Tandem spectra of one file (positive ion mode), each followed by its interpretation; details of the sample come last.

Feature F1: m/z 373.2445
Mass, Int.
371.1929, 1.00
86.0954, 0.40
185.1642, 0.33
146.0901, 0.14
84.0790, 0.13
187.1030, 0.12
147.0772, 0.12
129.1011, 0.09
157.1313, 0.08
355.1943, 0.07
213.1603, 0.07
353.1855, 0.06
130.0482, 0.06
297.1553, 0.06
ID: Tentative composition C17H33N4O5+. It comes off at 1.3 min.

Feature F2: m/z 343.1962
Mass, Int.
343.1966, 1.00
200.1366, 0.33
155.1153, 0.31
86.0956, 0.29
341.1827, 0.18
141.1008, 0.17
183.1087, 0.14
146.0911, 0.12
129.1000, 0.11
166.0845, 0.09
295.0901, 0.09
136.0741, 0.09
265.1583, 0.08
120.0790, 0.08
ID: Ion C15H27N4O5+, likely [M+H]+ of C15H26N4O5; structure open. Likely class: Carboxylic acids and derivatives. This scan alone may not settle the call. Estimated probability 0.89. It comes off at 2.0 min.
Candidates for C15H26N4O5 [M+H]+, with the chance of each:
  11% Asn-Ile-Pro, CCC(C)C(NC(=O)C(N)CC(N)=O)C(=O)N1CCCC1C(=O)O
  3% Asn-Leu-Pro, CC(C)CC(NC(=O)C(N)CC(N)=O)C(=O)N1CCCC1C(=O)O
  86% something else
Peak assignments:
  343.1966: C15H27N4O5+ precursor
  200.1366: C9H18N3O2+
  183.1087: C4H15N4O4+
  166.0845: C9H12NO2+
  155.1153: C8H15N2O+
  146.0911: C5H12N3O2+
  141.1008: C7H13N2O+
  136.0741: C8H10NO+
  129.1000: C6H13N2O+
  120.0790: C8H10N+
  86.0956: C5H12N+

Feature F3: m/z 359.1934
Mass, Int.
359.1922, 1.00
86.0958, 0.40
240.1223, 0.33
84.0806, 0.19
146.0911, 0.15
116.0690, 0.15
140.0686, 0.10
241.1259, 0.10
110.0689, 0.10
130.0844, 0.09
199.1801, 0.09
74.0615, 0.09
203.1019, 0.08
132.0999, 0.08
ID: Candidate ion formulas, none certain: C20H27N2O4+ 0.34. Small ions: 116.0690 C5H10NO2+, 86.0958 C5H12N+, 84.0806 C5H10N+. Possible markers: 86.0958 (leucine or isoleucine immonium), 84.0806 (lysine or pipecolate immonium). It comes off at 1.2 min.

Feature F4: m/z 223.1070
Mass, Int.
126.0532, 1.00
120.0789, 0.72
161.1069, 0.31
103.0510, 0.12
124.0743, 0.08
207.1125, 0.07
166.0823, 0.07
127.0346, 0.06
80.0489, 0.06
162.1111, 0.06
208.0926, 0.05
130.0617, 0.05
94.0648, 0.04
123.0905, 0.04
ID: Ion C11H15N2O3+, likely [M+H]+ of C11H14N2O3; structure open. Likely class: Carboxylic acids and derivatives. Estimated probability 0.90. It comes off at 0.9 min.
Candidates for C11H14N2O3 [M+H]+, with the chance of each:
  43% Glycyl-phenylalanine, NCC(=O)NC(Cc1ccccc1)C(=O)O
  57% something else
Peak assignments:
  161.1069: C10H13N2+ (loss of CH2O3)
  126.0532: C6H8NO2+ (loss of C5H7NO)
  124.0743: C7H10NO+ (loss of C4H5NO2)
  120.0789: C8H10N+
  80.0489: C5H6N+

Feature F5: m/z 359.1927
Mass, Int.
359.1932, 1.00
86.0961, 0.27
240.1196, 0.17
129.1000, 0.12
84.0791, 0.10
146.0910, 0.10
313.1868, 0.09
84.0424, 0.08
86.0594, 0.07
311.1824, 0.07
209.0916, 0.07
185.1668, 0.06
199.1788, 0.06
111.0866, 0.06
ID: Candidate ion formulas, none certain: C15H27N4O6+ 0.09. Mass differences fit CH2O2 to 313.1868. Small ions: 86.0961 C5H12N+, 86.0594 C4H8NO+, 84.0791 C5H10N+. Possible markers: 86.0961 (leucine or isoleucine immonium), 84.0791 (lysine or pipecolate immonium). It comes off at 1.2 min.

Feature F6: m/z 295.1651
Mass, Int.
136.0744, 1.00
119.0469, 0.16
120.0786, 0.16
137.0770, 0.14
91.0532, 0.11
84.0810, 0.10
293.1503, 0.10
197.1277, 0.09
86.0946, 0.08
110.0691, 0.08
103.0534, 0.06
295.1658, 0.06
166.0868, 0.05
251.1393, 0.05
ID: [M+H]+ of C15H22N2O4; a weak lead is H-Tyr-Leu-OH, CC(C)CC(NC(=O)C(N)Cc1ccc(O)cc1)C(=O)O or something close to it. Likely class: Carboxylic acids and derivatives. Estimated probability 0.56. It comes off at 1.4 min.
Peak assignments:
  197.1277: C10H17N2O2+ (loss of C5H6O2)
  136.0744: C8H10NO+
  120.0786: C8H10N+
  119.0469: C8H7O+
  103.0534: C8H7+
  91.0532: C7H7+
  86.0946: C5H12N+
  84.0810: C5H10N+

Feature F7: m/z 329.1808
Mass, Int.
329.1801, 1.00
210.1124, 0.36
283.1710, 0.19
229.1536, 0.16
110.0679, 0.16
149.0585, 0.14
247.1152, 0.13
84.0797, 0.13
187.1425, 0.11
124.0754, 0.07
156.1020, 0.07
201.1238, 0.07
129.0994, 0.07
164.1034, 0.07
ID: Tentative composition C14H25N4O5+. The call may need more than this one scan. Estimated probability 0.68. It comes off at 1.5 min.
Candidates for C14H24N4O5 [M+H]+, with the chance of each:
  11% CC(C)C(NC(=O)CN)C(=O)NCC(=O)N1CCCC1C(=O)O (in silico)
  89% something else
Peak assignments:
  329.1801: C14H25N4O5+ precursor
  283.1710: C13H23N4O3+ (loss of CH2O2)
  247.1152: C12H15N4O2+ (loss of C2H10O3)
  229.1536: C11H21N2O3+
  210.1124: C11H16NO3+
  187.1425: C9H19N2O2+
  149.0585: C9H9O2+
  129.0994: C6H13N2O+
  124.0754: C7H10NO+
  84.0797: C5H10N+

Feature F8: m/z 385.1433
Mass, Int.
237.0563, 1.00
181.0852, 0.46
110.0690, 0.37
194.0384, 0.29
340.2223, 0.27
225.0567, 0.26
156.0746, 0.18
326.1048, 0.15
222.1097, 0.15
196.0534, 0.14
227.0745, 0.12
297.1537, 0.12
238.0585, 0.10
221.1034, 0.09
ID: Tentative composition C17H25N2O6S+. Estimated probability 0.72. It comes off at 1.9 min.
Peak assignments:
  326.1048: C15H20NO5S+ (loss of C2H5NO)
  237.0563: C12H13O3S+
  225.0567: C11H13O3S+
  222.1097: C12H16NO3+
  221.1034: C15H13N2+
  181.0852: C10H13O3+

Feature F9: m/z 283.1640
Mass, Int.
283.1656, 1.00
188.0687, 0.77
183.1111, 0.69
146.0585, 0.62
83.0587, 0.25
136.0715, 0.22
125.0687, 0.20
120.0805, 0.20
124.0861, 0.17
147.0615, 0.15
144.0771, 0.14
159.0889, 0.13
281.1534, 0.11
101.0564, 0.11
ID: Candidate ion formulas, none certain: C14H23N2O4+ 0.29. It comes off at 0.9 min.

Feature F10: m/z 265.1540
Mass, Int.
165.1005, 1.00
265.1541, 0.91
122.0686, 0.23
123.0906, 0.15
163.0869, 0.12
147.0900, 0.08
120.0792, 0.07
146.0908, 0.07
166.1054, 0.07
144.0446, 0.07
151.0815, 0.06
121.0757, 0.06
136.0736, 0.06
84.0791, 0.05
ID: Candidate ion formulas, none certain: C14H21N2O3+ 0.46. Small ions: 84.0791 C5H10N+. It comes off at 0.8 min.

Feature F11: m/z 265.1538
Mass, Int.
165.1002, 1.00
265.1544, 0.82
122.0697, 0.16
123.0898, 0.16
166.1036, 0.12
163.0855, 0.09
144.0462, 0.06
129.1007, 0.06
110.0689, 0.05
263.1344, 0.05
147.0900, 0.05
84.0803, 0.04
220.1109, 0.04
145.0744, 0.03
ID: Candidate ion formulas, none certain: C14H21N2O3+ 0.37. It comes off at 0.8 min.

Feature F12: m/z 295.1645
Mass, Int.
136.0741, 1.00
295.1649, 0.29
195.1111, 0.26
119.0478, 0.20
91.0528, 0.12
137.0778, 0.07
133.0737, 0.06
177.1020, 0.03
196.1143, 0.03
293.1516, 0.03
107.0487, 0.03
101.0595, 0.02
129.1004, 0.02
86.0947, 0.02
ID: [M+H]+ of C15H22N2O4; probably H-Tyr-Leu-OH, CC(C)CC(NC(=O)C(N)Cc1ccc(O)cc1)C(=O)O or a near isomer. Likely class: Carboxylic acids and derivatives. Estimated probability 0.85. It comes off at 2.0 min.
Candidates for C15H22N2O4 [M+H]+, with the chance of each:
  15% H-Tyr-Ile-OH, CCC(C)C(NC(=O)C(N)Cc1ccc(O)cc1)C(=O)O
  9% H-Tyr-Leu-OH, CC(C)CC(NC(=O)C(N)Cc1ccc(O)cc1)C(=O)O
  76% something else
Peak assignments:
  295.1649: C15H23N2O4+ precursor
  195.1111: C10H15N2O2+
  136.0741: C8H10NO+
  133.0737: C8H9N2+
  119.0478: C8H7O+
  91.0528: C7H7+

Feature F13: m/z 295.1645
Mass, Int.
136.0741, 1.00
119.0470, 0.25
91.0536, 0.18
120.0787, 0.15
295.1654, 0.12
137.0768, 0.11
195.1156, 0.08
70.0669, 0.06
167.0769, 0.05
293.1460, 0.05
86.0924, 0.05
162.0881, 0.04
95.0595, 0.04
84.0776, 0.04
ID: [M+H]+ of C15H22N2O4; probably H-Tyr-Leu-OH, CC(C)CC(NC(=O)C(N)Cc1ccc(O)cc1)C(=O)O or a near isomer. Likely class: Carboxylic acids and derivatives. Estimated probability 0.90. It comes off at 2.0 min.
Candidates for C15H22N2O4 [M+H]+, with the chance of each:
  38% H-Tyr-Leu-OH, CC(C)CC(NC(=O)C(N)Cc1ccc(O)cc1)C(=O)O
  9% H-Tyr-Ile-OH, CCC(C)C(NC(=O)C(N)Cc1ccc(O)cc1)C(=O)O
  53% something else
Peak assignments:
  295.1654: C15H23N2O4+ precursor
  162.0881: C10H12NO+
  136.0741: C8H10NO+
  120.0787: C8H10N+
  119.0470: C8H7O+
  95.0595: C5H7N2+
  91.0536: C7H7+

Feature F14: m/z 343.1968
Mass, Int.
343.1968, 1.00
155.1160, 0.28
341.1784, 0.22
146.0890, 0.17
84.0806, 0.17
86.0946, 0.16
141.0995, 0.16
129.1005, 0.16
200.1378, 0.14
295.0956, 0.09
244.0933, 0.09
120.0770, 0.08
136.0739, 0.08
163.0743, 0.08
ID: Ion C15H27N4O5+, likely [M+H]+ of C15H26N4O5; structure open. Likely class: Carboxylic acids and derivatives. This scan alone may not settle the call. Estimated probability 0.92. It comes off at 1.9 min.
Candidates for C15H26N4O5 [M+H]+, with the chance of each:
  13% Asn-Ile-Pro, CCC(C)C(NC(=O)C(N)CC(N)=O)C(=O)N1CCCC1C(=O)O
  3% Asn-Leu-Pro, CC(C)CC(NC(=O)C(N)CC(N)=O)C(=O)N1CCCC1C(=O)O
  84% something else
Peak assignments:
  343.1968: C15H27N4O5+ precursor
  200.1378: C9H18N3O2+
  163.0743: C10H11O2+
  155.1160: C8H15N2O+
  141.0995: C7H13N2O+
  136.0739: C8H10NO+
  129.1005: C6H13N2O+
  86.0946: C5H12N+
  84.0806: C5H10N+

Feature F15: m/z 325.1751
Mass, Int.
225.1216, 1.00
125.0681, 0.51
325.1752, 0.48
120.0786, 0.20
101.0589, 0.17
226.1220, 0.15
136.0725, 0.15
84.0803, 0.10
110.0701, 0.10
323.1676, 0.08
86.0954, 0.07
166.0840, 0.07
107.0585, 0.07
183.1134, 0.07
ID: Candidate ion formulas, none certain: C16H25N2O5+ 0.21. Small ions: 86.0954 C5H12N+, 84.0803 C5H10N+. It comes off at 1.3 min.

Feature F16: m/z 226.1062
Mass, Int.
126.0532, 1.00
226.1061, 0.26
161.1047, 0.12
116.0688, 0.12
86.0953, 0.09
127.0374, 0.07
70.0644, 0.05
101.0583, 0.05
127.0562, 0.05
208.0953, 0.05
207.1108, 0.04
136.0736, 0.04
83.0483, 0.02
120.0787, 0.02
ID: Ion C11H16NO4+, likely [M+H]+ of C11H15NO4; structure open. This scan alone may not settle the call. Estimated probability 0.90. It comes off at 0.9 min.
Candidates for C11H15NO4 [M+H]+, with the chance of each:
  20% 5-(3-hydroxy-2-methyl-4-oxo-1-pyridinyl)pentanoic acid, Cc1c(O)c(=O)ccn1CCCCC(=O)O
  80% something else
Peak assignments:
  226.1061: C11H16NO4+ precursor
  208.0953: C11H14NO3+ (loss of H2O)
  127.0374: C6H7O3+ (loss of C5H9NO)
  126.0532: C6H8NO2+
  116.0688: C5H10NO2+
  101.0583: C5H9O2+
  86.0953: C5H12N+
  70.0644: C4H8N+

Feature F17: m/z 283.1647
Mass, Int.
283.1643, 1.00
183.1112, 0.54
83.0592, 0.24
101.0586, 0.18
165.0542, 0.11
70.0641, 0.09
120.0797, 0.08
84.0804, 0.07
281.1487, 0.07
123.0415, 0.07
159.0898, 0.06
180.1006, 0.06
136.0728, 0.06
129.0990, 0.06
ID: Tentative composition C14H23N2O4+. This ion alone may not settle the call. Estimated probability 0.66. It comes off at 1.2 min.
Peak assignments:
  283.1643: C14H23N2O4+ precursor
  183.1112: C9H15N2O2+
  180.1006: C10H14NO2+
  165.0542: C9H9O3+
  136.0728: C8H10NO+
  123.0415: C7H7O2+
  120.0797: C8H10N+
  101.0586: C5H9O2+
  84.0804: C5H10N+
  83.0592: C4H7N2+
  70.0641: C4H8N+

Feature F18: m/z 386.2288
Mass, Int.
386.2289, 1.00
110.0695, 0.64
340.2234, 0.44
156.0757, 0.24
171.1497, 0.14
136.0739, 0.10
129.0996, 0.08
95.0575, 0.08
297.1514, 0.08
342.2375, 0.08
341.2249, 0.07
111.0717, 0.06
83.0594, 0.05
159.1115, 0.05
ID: Tentative composition C18H32N3O6+. This scan alone may not settle the call. Estimated probability 0.77. It comes off at 1.7 min.
Peak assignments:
  386.2289: C18H32N3O6+ precursor
  342.2375: C17H32N3O4+ (loss of CO2)
  159.1115: C7H15N2O2+
  156.0757: C6H10N3O2+
  136.0739: C8H10NO+
  129.0996: C6H13N2O+
  110.0695: C5H8N3+
  83.0594: C4H7N2+

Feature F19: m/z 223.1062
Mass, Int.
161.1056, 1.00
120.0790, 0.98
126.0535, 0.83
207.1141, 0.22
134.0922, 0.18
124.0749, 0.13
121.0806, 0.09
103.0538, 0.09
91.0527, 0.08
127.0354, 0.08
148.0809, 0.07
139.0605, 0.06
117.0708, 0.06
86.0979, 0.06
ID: Ion C11H15N2O3+, likely [M+H]+ of C11H14N2O3; structure open. Likely class: Carboxylic acids and derivatives. Estimated probability 0.88. It comes off at 1.0 min.
Candidates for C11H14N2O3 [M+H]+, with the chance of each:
  41% Glycyl-phenylalanine, NCC(=O)NC(Cc1ccccc1)C(=O)O
  59% something else
Peak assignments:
  161.1056: C10H13N2+ (loss of CH2O3)
  126.0535: C6H8NO2+ (loss of C5H7NO)
  124.0749: C7H10NO+ (loss of C4H5NO2)
  120.0790: C8H10N+
  103.0538: C8H7+
  91.0527: C7H7+

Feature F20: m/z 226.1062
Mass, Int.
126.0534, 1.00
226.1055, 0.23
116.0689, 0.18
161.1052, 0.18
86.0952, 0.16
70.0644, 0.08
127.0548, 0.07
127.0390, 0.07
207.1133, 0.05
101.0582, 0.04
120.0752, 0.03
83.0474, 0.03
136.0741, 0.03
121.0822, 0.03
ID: Ion C11H16NO4+, likely [M+H]+ of C11H15NO4; structure open. This scan alone may not settle the call. Estimated probability 0.75. It comes off at 1.0 min.
Peak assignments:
  226.1055: C11H16NO4+ precursor
  127.0390: C6H7O3+ (loss of C5H9NO)
  126.0534: C6H8NO2+
  116.0689: C5H10NO2+
  86.0952: C5H12N+
  70.0644: C4H8N+

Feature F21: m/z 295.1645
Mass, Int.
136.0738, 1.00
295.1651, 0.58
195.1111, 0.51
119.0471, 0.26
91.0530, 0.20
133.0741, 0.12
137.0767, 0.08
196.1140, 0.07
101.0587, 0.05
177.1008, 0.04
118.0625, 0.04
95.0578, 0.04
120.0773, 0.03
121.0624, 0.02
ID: [M+H]+ of C15H22N2O4; probably H-Tyr-Leu-OH, CC(C)CC(NC(=O)C(N)Cc1ccc(O)cc1)C(=O)O or a near isomer. Likely class: Carboxylic acids and derivatives. Estimated probability 0.83. It comes off at 2.1 min.
Candidates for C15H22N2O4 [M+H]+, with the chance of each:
  15% H-Tyr-Ile-OH, CCC(C)C(NC(=O)C(N)Cc1ccc(O)cc1)C(=O)O
  9% H-Tyr-Leu-OH, CC(C)CC(NC(=O)C(N)Cc1ccc(O)cc1)C(=O)O
  76% something else
Peak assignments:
  295.1651: C15H23N2O4+ precursor
  195.1111: C10H15N2O2+
  177.1008: C10H13N2O+
  136.0738: C8H10NO+
  133.0741: C8H9N2+
  119.0471: C8H7O+
  101.0587: C5H9O2+
  91.0530: C7H7+

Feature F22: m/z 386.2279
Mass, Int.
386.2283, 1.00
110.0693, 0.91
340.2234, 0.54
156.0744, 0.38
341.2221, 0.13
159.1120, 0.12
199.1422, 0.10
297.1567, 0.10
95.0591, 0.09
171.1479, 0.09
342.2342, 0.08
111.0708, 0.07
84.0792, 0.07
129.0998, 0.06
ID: Tentative composition C18H32N3O6+. This scan alone may not settle the call. Estimated probability 0.74. It comes off at 1.7 min.
Peak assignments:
  386.2283: C18H32N3O6+ precursor
  342.2342: C17H32N3O4+ (loss of CO2)
  297.1567: C18H21N2O2+ (loss of H11NO4)
  199.1422: C10H19N2O2+
  171.1479: C9H19N2O+
  159.1120: C7H15N2O2+
  156.0744: C6H10N3O2+
  129.0998: C6H13N2O+
  110.0693: C5H8N3+
  95.0591: C5H7N2+
  84.0792: C5H10N+

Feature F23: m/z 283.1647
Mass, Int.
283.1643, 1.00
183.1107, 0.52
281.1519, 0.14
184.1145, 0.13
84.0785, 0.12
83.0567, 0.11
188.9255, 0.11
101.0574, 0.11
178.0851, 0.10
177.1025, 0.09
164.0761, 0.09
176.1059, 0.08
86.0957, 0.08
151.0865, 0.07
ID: Candidate ion formulas, none certain: C14H23N2O4+ 0.19. Small ions: 86.0957 C5H12N+, 84.0785 C5H10N+. Possible markers: 84.0785 (lysine or pipecolate immonium). It comes off at 1.3 min.

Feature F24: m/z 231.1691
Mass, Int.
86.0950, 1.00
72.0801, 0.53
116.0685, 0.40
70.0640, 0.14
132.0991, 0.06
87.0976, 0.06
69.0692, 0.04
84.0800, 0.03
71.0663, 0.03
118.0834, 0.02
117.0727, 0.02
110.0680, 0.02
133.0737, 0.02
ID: [M+H]+ of C11H22N2O3; a weak lead is H-Ile-Val-OH, CCC(C)C(N)C(=O)NC(C(=O)O)C(C)C or something close to it. Likely class: Carboxylic acids and derivatives. Estimated probability 0.59. It comes off at 0.9 min.
Candidates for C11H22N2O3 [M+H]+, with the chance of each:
  11% H-Ile-Val-OH, CCC(C)C(N)C(=O)NC(C(=O)O)C(C)C
  9% Leucylvaline, CC(C)CC(N)C(=O)NC(C(=O)O)C(C)C
  80% something else
Peak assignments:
  132.0991: C6H14NO2+ (loss of C5H9NO)
  116.0685: C5H10NO2+
  86.0950: C5H12N+
  72.0801: C4H10N+
  70.0640: C4H8N+

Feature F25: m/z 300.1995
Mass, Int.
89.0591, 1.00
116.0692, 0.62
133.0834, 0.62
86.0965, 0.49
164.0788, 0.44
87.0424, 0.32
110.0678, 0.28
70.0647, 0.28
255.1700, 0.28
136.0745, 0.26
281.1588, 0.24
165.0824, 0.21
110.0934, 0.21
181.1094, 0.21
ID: Small ions: 116.0692 C5H10NO2+, 89.0591 C4H9O2+, 87.0424 C4H7O2+, 86.0965 C5H12N+, 70.0647 C4H8N+. Possible markers: 89.0591 (polyethylene glycol unit), 86.0965 (leucine or isoleucine immonium), 70.0647 (proline immonium). It comes off at 2.1 min.

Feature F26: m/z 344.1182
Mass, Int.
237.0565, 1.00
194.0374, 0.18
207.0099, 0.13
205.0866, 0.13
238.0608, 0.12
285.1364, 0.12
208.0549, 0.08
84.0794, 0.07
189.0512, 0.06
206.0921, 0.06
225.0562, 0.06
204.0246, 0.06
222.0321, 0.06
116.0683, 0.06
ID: Reads as calcium adduct ion (CaC17H22NO4+). Estimated probability 0.51. It comes off at 1.2 min.

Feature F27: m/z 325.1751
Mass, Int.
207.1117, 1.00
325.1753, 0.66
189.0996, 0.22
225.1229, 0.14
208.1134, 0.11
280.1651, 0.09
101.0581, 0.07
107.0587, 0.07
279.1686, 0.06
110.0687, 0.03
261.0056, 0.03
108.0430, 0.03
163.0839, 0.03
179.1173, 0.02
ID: Tentative composition C16H25N2O5+. This scan alone may not settle the call. Estimated probability 0.82. It comes off at 1.9 min.
Peak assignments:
  325.1753: C16H25N2O5+ precursor
  279.1686: C15H23N2O3+ (loss of CH2O2)
  225.1229: C11H17N2O3+
  207.1117: C11H15N2O2+
  189.0996: C11H13N2O+
  107.0587: C6H7N2+
  101.0581: C5H9O2+

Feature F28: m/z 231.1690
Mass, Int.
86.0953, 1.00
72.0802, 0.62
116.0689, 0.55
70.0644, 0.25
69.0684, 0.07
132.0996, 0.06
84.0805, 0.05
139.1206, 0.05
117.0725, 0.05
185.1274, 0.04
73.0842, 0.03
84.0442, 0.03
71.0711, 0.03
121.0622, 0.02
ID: [M+H]+ of C11H22N2O3; a weak lead is H-Ile-Val-OH, CCC(C)C(N)C(=O)NC(C(=O)O)C(C)C or something close to it. Likely class: Carboxylic acids and derivatives. Estimated probability 0.58. It comes off at 0.8 min.
Candidates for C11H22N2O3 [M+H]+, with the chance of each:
  11% H-Ile-Val-OH, CCC(C)C(N)C(=O)NC(C(=O)O)C(C)C
  9% Leucylvaline, CC(C)CC(N)C(=O)NC(C(=O)O)C(C)C
  80% something else
Peak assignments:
  139.1206: C8H15N2+ (loss of C3H8O3)
  132.0996: C6H14NO2+ (loss of C5H9NO)
  116.0689: C5H10NO2+
  86.0953: C5H12N+
  84.0805: C5H10N+
  72.0802: C4H10N+
  70.0644: C4H8N+
  69.0684: C5H9+

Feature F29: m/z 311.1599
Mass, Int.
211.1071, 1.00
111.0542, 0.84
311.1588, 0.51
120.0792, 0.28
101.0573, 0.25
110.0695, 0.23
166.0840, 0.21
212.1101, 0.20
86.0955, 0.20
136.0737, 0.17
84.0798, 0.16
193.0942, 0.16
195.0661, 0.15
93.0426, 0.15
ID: Tentative composition C15H23N2O5+. The call may need more than this one scan. Estimated probability 0.61. It comes off at 1.1 min.
Peak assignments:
  311.1588: C15H23N2O5+ precursor
  211.1071: C10H15N2O3+
  193.0942: C10H13N2O2+
  166.0840: C9H12NO2+
  136.0737: C8H10NO+
  120.0792: C8H10N+
  111.0542: C5H7N2O+
  101.0573: C5H9O2+
  93.0426: C5H5N2+
  86.0955: C5H12N+
  84.0798: C5H10N+

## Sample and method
Species: Homo sapiens
MS platform: maXis
This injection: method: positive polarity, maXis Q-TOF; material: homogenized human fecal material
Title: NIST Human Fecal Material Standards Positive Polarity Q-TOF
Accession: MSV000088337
